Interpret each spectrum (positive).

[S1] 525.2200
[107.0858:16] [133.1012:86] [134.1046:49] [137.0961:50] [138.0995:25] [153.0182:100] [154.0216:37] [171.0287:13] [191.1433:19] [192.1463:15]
By mass alone: 137.0961 C9H13O+, 107.0858 C8H11+. tR 2.3 min.

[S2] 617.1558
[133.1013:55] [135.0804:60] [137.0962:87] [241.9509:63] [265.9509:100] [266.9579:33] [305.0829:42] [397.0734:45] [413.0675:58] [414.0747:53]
By mass alone: 137.0962 C9H13O+, 135.0804 C9H11O+. tR 2.3 min.

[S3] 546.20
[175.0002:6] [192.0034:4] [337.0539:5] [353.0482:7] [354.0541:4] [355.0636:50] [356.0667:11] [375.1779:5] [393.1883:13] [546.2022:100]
Unassigned. tR 2.4 min.

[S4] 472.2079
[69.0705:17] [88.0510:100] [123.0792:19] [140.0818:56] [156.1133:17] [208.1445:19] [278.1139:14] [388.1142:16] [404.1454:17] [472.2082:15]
By mass alone: 156.1133 C7H14N3O+, 140.0818 C6H10N3O+. tR 2.4 min.

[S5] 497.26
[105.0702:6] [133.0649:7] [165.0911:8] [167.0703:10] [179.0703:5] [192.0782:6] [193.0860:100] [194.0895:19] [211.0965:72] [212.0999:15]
By mass alone: 105.0702 C8H9+. tR 2.4 min.

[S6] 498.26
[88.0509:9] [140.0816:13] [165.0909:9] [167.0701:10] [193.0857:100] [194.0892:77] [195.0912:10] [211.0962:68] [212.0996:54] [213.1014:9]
By mass alone: 140.0816 C6H10N3O+. tR 2.4 min.

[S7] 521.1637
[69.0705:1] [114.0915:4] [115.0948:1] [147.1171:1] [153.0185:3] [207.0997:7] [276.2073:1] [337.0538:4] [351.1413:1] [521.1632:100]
By mass alone: 147.1171 C11H15+, 114.0915 C6H12NO+. tR 2.4 min.

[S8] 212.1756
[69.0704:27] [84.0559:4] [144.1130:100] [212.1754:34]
By mass alone: 144.1130 C6H14N3O+, 69.0704 C5H9+. tR 2.5 min.

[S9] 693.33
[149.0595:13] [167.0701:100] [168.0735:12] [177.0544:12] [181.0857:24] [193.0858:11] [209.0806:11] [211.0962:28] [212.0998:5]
Ion C35H50NO13+, likely [M+NH4]+ of C35H46O13; structure open. What was isolated is the M+1 isotope of that ion. tR 2.6 min.

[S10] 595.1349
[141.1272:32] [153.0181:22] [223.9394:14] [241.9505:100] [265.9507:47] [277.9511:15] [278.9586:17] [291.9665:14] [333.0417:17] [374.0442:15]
By mass alone: 141.1272 C9H17O+. tR 2.6 min.

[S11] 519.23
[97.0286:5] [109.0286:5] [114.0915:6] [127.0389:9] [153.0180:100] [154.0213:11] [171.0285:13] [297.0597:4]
By mass alone: 127.0389 C6H7O3+, 114.0915 C6H12NO+. tR 2.6 min.

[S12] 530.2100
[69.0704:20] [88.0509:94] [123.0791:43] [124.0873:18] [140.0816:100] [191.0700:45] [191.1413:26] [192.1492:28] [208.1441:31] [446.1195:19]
By mass alone: 140.0816 C6H10N3O+, 124.0873 C6H10N3+, 69.0704 C5H9+. tR 2.6 min.

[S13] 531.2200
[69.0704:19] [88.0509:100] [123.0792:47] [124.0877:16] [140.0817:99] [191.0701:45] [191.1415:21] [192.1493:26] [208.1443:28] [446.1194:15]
By mass alone: 140.0817 C6H10N3O+, 69.0704 C5H9+. tR 2.6 min.

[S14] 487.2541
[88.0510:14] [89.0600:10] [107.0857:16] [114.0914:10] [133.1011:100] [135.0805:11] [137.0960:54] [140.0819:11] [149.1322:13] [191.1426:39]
By mass alone: 149.1322 C11H17+, 137.0960 C9H13O+, 107.0857 C8H11+. tR 2.6 min.

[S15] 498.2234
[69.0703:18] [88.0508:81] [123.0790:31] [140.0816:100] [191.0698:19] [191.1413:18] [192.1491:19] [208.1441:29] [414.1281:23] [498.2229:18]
By mass alone: 140.0816 C6H10N3O+, 69.0703 C5H9+. tR 2.6 min.

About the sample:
Sample origin: Euphorbiaceae
Mass spectrometer: Q-Exactive Plus
Preparation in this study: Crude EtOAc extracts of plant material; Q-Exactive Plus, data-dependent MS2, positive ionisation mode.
Method: Q-Exactive Plus, ddMS2, positive mode
Material: plant crude extract
Setting: New Caledonia
Extract: ethyl acetate
Study: New Caledonian Euphorbiaceae part1
